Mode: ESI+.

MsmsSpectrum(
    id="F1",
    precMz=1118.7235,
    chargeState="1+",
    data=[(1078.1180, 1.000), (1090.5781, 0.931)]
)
Tentative composition C60H96N9O11+. This ion alone may not settle the call. Some main peaks are unassigned, so the spectrum may be mixed. tR 9.1 min. Collision energy 35.

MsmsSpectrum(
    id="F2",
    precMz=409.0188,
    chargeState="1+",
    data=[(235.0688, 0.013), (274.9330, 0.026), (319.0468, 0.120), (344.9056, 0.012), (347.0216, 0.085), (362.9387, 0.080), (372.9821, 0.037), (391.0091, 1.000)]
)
Likely inorganic or metal-containing ion. A better scan would help confirm this. tR 9.2 min. Collision energy 35.

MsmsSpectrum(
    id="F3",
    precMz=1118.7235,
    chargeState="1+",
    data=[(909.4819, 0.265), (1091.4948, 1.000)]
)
Tentative composition C60H96N9O11+. This ion alone may not settle the call. Some main peaks are unassigned, so the spectrum may be mixed. tR 9.3 min. Collision energy 35.

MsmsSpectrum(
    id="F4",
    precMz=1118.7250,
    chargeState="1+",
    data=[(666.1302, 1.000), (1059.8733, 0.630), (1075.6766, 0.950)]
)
Tentative composition C60H96N9O11+. This ion alone may not settle the call. Some main peaks are unassigned, so the spectrum may be mixed. tR 9.4 min. Collision energy 35.

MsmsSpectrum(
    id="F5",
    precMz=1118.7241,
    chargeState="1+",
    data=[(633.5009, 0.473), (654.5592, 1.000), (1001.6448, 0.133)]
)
Tentatively Aureobasidin A, CCC(C)C1NC(=O)C2CCCN2C(=O)C(Cc2ccccc2)N(C)C(=O)C(Cc2ccccc2)NC(=O)C(C(C)C)N(C)C(=O)C(C(C)CC)OC(=O)C(C(C)(C)O)N(C)C(=O)C(CC(C)C)NC(=O)C(C(C)C)N(C)C1=O or a related isomer (C60H92N8O11, [M+NH4]+). This ion alone may not settle the call. tR 9.4 min. Collision energy 35.

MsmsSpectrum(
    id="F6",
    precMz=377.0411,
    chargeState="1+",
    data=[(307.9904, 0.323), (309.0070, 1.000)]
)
Likely inorganic or metal-containing ion. A better scan would help confirm this. tR 9.6 min. Collision energy 35.

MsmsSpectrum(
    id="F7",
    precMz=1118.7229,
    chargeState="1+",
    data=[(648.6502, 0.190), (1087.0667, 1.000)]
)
Tentative composition C60H96N9O11+. This ion alone may not settle the call. Some main peaks are unassigned, so the spectrum may be mixed. tR 9.6 min. Collision energy 35.

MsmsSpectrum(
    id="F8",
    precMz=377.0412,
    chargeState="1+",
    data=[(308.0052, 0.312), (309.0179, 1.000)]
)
Likely inorganic or metal-containing ion. A better scan would help confirm this. tR 9.6 min. Collision energy 35.

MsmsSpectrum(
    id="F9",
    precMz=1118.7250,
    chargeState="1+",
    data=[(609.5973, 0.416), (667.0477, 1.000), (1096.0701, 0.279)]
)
Tentative composition C60H96N9O11+. This ion alone may not settle the call. Some main peaks are unassigned, so the spectrum may be mixed. tR 9.6 min. Collision energy 35.

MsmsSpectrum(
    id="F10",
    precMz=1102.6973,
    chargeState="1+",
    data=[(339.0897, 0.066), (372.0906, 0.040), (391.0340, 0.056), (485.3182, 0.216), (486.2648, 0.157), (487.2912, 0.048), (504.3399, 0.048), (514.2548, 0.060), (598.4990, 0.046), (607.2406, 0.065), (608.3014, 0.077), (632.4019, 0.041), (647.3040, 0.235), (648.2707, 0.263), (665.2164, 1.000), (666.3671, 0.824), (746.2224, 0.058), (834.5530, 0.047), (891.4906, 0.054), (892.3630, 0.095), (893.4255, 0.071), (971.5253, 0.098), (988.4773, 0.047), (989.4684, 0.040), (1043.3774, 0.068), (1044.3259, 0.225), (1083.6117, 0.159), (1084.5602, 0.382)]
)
Tentatively Aureobasidin A, CCC(C)C1NC(=O)C2CCCN2C(=O)C(Cc2ccccc2)N(C)C(=O)C(Cc2ccccc2)NC(=O)C(C(C)C)N(C)C(=O)C(C(C)CC)OC(=O)C(C(C)(C)O)N(C)C(=O)C(CC(C)C)NC(=O)C(C(C)C)N(C)C1=O or a related isomer (C60H92N8O11, [M+H]+). Class: Peptidomimetics. The selected precursor is its M+1 isotope peak. tR 9.7 min. Collision energy 35.

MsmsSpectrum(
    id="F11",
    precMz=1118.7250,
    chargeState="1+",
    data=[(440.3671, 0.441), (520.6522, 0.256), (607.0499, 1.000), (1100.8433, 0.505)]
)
Tentative composition C60H96N9O11+. This ion alone may not settle the call. Some main peaks are unassigned, so the spectrum may be mixed. tR 9.7 min. Collision energy 35.

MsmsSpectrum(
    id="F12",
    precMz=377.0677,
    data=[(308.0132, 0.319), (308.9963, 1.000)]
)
Likely inorganic or metal-containing ion. A better scan would help confirm this. The spectrum may be mixed. tR 10.0 min. Collision energy 35.

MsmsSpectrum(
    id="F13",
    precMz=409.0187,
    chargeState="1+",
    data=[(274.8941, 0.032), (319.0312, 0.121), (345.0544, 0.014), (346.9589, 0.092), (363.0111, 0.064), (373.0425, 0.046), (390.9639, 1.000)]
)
Likely inorganic or metal-containing ion. A better scan would help confirm this. tR 10.2 min. Collision energy 35.

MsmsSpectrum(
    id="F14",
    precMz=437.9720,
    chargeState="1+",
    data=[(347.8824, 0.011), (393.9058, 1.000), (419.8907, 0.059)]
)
Likely inorganic or metal-containing ion. A better scan would help confirm this. tR 10.3 min. Collision energy 35.

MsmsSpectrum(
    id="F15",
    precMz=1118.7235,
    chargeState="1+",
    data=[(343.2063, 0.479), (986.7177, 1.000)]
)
Tentative composition C60H96N9O11+. This ion alone may not settle the call. tR 10.8 min. Collision energy 35.

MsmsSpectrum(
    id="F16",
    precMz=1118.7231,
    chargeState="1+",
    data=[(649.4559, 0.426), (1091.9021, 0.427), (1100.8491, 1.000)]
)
Tentative composition C60H96N9O11+. This ion alone may not settle the call. Some main peaks are unassigned, so the spectrum may be mixed. tR 10.8 min. Collision energy 35.

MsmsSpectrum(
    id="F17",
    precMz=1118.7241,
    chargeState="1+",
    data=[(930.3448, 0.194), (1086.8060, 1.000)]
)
Tentative composition C60H96N9O11+. This ion alone may not settle the call. Some main peaks are unassigned, so the spectrum may be mixed. tR 10.8 min. Collision energy 35.

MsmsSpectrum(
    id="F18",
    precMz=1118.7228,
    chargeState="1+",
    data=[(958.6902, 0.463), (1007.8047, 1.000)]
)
Tentative composition C60H96N9O11+. This ion alone may not settle the call. Some main peaks are unassigned, so the spectrum may be mixed. tR 10.9 min. Collision energy 35.

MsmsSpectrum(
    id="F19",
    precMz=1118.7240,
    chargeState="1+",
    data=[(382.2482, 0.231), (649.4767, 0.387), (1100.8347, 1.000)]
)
Tentative composition C60H96N9O11+. This ion alone may not settle the call. Some main peaks are unassigned, so the spectrum may be mixed. tR 11.0 min. Collision energy 35.

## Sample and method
Organism listed for the study: Brassica oleracea var. capitata
MS platform: LTQ-FT (Thermo Fisher Scientific)
Sample: organism: Brassica oleracea var. capitata; cultivar: K7-705; tissue: leaf
Study: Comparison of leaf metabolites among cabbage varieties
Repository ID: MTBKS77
